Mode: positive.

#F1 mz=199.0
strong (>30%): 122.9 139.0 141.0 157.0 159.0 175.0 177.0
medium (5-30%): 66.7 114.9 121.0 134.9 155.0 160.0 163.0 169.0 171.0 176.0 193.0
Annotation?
Reads as inorganic or metal-containing ion. A better scan would help confirm this. RT 6.4 min.

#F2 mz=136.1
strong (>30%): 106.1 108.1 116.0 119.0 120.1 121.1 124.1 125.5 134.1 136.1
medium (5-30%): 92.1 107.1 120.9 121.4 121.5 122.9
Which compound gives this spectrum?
Ion formula C9H14N+; adduct and structure open. A better scan would help confirm this. RT 7.1 min.

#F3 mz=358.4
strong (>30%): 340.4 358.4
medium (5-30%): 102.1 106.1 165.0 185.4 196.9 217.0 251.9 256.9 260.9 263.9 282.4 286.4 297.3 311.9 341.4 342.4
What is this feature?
Ion formula C22H48NO2+; adduct and structure open. A better scan would help confirm this. RT 6.8 min.

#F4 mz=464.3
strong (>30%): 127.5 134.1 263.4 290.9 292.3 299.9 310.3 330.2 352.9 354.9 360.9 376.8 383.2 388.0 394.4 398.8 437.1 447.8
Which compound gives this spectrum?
Ion formula probably C23H47NO6P+. A better scan would help confirm this. RT 6.5 min.

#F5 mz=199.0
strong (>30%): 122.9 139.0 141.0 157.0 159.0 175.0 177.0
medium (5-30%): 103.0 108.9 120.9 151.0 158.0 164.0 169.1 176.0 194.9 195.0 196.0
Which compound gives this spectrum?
Reads as inorganic or metal-containing ion. A better scan would help confirm this. RT 7.1 min.

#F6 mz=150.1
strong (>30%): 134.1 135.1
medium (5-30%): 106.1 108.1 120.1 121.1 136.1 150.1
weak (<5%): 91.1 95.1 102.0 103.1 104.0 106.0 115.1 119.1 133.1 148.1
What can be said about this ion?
Ion formula C10H16N+; adduct and structure open. Class: Pyridines and derivatives. A better scan would help confirm this. RT 6.6 min.

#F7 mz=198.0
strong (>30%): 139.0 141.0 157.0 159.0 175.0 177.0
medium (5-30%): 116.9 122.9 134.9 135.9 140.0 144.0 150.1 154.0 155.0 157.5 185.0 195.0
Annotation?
Reads as inorganic or metal-containing ion. A better scan would help confirm this. RT 7.1 min.

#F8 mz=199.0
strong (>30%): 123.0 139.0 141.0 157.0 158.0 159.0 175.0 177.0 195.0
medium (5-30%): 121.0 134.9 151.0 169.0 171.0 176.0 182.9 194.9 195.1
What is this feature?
Reads as inorganic or metal-containing ion. A better scan would help confirm this. RT 6.7 min.

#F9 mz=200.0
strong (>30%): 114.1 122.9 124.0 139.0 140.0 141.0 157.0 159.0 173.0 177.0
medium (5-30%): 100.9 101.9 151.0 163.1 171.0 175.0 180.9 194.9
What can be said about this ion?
Reads as inorganic or metal-containing ion. A better scan would help confirm this. RT 7.2 min.

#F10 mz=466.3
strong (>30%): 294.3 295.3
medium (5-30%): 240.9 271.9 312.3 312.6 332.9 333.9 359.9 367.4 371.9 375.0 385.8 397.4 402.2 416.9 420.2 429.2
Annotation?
Ion formula C23H49NO6P+; adduct and structure open. A better scan would help confirm this. RT 6.9 min.

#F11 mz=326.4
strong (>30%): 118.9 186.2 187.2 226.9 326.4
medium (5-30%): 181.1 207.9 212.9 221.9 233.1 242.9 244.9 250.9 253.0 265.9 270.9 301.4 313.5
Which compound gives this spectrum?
Ion formula probably C22H48N+. A better scan would help confirm this. RT 7.0 min.

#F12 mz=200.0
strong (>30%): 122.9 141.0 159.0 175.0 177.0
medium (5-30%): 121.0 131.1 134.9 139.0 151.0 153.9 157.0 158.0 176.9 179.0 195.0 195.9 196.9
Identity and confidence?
Reads as inorganic or metal-containing ion. A better scan would help confirm this. RT 6.5 min.

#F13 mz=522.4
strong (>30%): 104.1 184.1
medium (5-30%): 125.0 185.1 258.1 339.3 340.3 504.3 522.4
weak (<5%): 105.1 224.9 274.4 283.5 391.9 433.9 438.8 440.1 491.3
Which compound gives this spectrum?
Ion formula probably C26H53NO7P+. Class: Glycerophospholipids. A better scan would help confirm this. RT 6.4 min.

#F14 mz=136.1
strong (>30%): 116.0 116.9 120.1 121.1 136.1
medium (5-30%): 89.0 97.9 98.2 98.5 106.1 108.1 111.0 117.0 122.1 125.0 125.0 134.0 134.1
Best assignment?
Ion formula probably C9H14N+. A better scan would help confirm this. RT 6.5 min.

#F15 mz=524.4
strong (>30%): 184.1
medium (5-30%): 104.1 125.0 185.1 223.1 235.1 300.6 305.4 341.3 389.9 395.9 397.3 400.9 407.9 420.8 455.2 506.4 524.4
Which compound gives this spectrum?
Ion formula C26H55NO7P+; adduct and structure open. A better scan would help confirm this. RT 6.9 min.

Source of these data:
Organism: Homo sapiens
Acquired on: maXis
Preparation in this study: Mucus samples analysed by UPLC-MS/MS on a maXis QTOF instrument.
This injection: material: lung mucus (sputum)
Project: CF sinusitis samples
Keywords: cystic fibrosis, sinusitis, sputum
Accession: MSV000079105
